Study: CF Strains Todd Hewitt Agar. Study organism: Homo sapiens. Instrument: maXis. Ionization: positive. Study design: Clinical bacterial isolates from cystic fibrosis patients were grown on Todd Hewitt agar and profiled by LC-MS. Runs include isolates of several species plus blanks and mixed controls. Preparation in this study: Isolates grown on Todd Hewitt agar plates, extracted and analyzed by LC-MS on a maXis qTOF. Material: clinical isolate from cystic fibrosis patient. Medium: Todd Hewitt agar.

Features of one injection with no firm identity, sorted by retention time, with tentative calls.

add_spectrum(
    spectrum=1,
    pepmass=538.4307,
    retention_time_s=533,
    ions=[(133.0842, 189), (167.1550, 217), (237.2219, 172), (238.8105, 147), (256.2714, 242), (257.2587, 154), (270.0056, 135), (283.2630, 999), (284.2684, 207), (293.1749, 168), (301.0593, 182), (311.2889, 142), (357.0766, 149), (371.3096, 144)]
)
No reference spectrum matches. No confident formula. By mass alone: 167.1550 C10H19N2+.

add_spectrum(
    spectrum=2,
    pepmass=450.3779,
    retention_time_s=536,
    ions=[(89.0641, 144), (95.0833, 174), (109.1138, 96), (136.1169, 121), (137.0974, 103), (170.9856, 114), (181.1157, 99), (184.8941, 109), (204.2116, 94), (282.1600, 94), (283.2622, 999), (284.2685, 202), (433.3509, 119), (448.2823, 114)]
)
Best ion formula, uncertain: C24H52NO6+. Some main peaks are unassigned, so the spectrum may be mixed.

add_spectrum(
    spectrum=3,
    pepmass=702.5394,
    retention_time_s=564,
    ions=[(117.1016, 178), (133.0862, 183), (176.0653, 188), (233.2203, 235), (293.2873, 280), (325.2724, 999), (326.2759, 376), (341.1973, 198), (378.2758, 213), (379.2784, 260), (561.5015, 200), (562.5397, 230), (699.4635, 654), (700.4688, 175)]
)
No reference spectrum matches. No confident formula. By mass alone: 117.1016 C5H13N2O+.

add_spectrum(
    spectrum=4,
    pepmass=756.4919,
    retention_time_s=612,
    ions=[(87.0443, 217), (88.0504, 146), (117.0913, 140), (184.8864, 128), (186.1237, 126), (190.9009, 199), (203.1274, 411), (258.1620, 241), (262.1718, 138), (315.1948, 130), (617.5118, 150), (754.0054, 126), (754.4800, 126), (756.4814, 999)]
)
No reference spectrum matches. Tentative formulas, best first: C37H74NO12S+ 0.10. By mass alone: 87.0443 C4H7O2+.
